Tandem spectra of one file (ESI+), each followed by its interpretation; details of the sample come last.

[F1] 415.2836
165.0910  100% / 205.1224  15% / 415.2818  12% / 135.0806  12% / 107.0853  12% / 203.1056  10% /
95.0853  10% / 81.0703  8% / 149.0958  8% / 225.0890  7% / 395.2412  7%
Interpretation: Tentatively 11'-Carboxy-alpha-tocotrienol, CC(=CCCC1(C)CCc2c(C)c(O)c(C)c(C)c2O1)CCC=C(C)CCC(=O)O (C26H38O4, [M+H]+). Confidence 0.53. RT = 6.7 min.
Peak formulas, by exact mass: 81.0703 C6H9+; 95.0853 C7H11+; 107.0853 C8H11+; 135.0806 C9H11O+; 149.0958 C10H13O+; 165.0910 C10H13O2+; 205.1224 C13H17O2+; 415.2818 precursor
Candidates for C26H38O4 [M+H]+, with the chance of each: 53% 11'-Carboxy-alpha-tocotrienol, CC(=CCCC1(C)CCc2c(C)c(O)c(C)c(C)c2O1)CCC=C(C)CCC(=O)O; 47% something else

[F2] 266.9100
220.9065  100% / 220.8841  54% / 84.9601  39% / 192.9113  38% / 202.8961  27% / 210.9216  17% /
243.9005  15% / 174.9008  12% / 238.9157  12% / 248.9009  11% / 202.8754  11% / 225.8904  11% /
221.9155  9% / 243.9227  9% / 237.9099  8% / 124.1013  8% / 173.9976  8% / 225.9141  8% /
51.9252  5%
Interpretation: Neutral losses: H2O to 248.9009, CO to 238.9157. RT = 12.1 min

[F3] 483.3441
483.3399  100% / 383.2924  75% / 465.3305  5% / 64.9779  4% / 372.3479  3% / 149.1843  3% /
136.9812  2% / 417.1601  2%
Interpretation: Formula candidates: C24H52O7P+, score 0.64. Top candidate: [M+H]+ of C24H51O7P. RT = 7.9 min

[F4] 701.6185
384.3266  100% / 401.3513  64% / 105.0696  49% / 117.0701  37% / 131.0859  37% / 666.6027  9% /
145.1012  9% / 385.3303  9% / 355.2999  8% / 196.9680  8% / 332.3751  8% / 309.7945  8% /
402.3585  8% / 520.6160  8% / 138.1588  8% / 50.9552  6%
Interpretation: Tentatively CCCCCCC(O)CCCCCCCCCCC(=O)NCc1cccc(CNC(=O)CCCCCCCCCCC(O)CCCCCC)c1 or a related isomer (C44H80N2O4, [M+H]+). Confidence 0.51. RT = 8.9 min.
Peak formulas, by exact mass: 105.0696 C8H9+; 117.0701 C9H9+; 131.0859 C10H11+; 145.1012 C11H13+; 355.2999 C25H39O+; 384.3266 C26H42NO+; 401.3513 C26H45N2O+; 402.3585 C23H48NO4+
Candidates for C44H80N2O4 [M+H]+, with the chance of each: 51% CCCCCCC(O)CCCCCCCCCCC(=O)NCc1cccc(CNC(=O)CCCCCCCCCCC(O)CCCCCC)c1; 49% something else

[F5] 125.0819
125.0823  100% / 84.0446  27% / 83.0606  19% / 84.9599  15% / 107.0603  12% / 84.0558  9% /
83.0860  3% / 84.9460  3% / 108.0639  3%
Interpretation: Tentative composition C5H9N4+. RT = 8.2 min

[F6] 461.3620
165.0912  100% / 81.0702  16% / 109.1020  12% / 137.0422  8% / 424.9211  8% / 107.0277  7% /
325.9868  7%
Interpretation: Tentatively 13'-carboxy-alpha-tocopherol, Cc1c(C)c2c(c(C)c1O)CCC(C)(CCCC(C)CCCC(C)CCCC(C)C(=O)O)O2 or a related isomer (C29H48O4, [M+H]+). Likely class: Prenol lipids. Confidence 0.52. RT = 7.1 min.
Peak formulas, by exact mass: 81.0702 C6H9+; 109.1020 C8H13+; 165.0912 C10H13O2+
Candidates for C29H48O4 [M+H]+, with the chance of each: 52% 13'-carboxy-alpha-tocopherol, Cc1c(C)c2c(c(C)c1O)CCC(C)(CCCC(C)CCCC(C)CCCC(C)C(=O)O)O2; 48% something else

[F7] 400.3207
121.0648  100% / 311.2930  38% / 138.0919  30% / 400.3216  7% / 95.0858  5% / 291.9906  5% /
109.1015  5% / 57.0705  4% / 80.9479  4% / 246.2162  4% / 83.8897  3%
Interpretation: Likely the lipid FA 18:2 amide of tyramine (C26H41NO2, [M+H]+). Confidence 0.71. RT = 7.6 min.
Peak formulas, by exact mass: 95.0858 C7H11+; 109.1015 C8H13+; 121.0648 C8H9O+; 138.0919 C8H12NO+; 400.3216 precursor

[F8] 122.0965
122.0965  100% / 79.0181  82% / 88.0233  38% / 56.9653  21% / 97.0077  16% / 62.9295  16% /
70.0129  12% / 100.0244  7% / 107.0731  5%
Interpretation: The ion is C8H12N+. This scan alone may not settle the call. RT = 12.2 min

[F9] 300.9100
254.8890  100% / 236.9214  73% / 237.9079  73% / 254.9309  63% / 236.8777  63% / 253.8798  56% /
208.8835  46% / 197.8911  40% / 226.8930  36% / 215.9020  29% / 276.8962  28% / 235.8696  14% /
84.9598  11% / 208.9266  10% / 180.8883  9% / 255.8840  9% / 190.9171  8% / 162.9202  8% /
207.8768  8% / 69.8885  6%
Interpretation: Likely inorganic or metal-containing ion. Confidence 0.80. RT = 12.0 min

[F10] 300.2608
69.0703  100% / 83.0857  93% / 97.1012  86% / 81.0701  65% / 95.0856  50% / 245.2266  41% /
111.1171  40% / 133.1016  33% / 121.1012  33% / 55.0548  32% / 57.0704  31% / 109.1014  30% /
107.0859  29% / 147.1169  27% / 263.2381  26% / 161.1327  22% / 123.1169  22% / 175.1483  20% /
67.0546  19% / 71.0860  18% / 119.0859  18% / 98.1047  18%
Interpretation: Small ions: 97.1012 C7H13+, 95.0856 C7H11+, 83.0857 C6H11+, 81.0701 C6H9+, 71.0860 C5H11+, 69.0703 C5H9+, 67.0546 C5H7+, 57.0704 C4H9+, 55.0548 C4H7+. RT = 6.5 min

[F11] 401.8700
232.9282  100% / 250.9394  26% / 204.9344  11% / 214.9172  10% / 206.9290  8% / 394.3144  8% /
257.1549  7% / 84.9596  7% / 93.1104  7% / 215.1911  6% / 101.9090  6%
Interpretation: Likely inorganic or metal-containing ion. Confidence 0.80. RT = 12.1 min

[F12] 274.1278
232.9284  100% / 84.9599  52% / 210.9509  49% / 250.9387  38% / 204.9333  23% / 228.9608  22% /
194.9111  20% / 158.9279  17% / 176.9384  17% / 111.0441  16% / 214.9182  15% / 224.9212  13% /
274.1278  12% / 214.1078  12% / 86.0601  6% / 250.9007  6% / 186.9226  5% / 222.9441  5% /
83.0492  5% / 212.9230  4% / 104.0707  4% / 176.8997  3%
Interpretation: Neutral losses: C2H4O2 to 214.1078. Small ions: 111.0441 C6H7O2+, 86.0601 C4H8NO+. RT = 12.1 min

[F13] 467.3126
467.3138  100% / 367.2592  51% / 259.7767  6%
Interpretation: Tentative composition C23H48O7P+. This scan alone may not settle the call. RT = 7.1 min

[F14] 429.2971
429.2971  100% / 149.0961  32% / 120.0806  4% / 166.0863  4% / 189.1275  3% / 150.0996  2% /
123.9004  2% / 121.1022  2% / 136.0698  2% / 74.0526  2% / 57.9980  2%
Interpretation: Small ions: 149.0961 C10H13O+, 120.0806 C8H10N+. RT = 6.7 min

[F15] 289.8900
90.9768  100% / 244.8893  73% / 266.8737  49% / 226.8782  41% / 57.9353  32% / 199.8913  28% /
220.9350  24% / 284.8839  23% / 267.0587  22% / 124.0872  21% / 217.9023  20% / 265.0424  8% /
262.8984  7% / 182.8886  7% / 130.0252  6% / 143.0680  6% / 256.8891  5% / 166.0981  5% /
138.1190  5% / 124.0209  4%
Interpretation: Likely inorganic or metal-containing ion. Confidence 0.80. RT = 11.9 min

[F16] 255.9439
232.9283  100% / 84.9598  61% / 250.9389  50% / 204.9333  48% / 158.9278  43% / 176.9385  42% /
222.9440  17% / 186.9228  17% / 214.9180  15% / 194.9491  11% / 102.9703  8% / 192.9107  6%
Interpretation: Likely inorganic or metal-containing ion. Confidence 0.80. RT = 12.0 min

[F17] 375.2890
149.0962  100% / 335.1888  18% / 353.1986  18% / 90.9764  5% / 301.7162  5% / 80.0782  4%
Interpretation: Tentative composition C24H39O3+. Confidence 0.75. RT = 6.7 min.
Peak formulas, by exact mass: 149.0962 C10H13O+

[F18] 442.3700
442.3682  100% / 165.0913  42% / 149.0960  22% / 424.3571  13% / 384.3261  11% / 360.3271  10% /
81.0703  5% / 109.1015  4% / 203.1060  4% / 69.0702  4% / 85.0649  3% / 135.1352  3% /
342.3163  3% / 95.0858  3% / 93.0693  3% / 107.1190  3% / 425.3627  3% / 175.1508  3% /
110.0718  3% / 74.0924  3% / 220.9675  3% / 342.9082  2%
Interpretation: Small ions: 149.0960 C10H13O+, 109.1015 C8H13+, 95.0858 C7H11+, 93.0693 C7H9+, 85.0649 C5H9O+, 81.0703 C6H9+, 69.0702 C5H9+. RT = 6.7 min

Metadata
Species: Rattus norvegicus
Acquired on: Q Exactive
Preparation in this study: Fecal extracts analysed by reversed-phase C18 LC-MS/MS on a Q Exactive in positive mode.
Treatment: prebiotic diet
Setting: chronic disruption of rhythms
Material: feces
Project: ONR Primary - Rat - fecal
Accession: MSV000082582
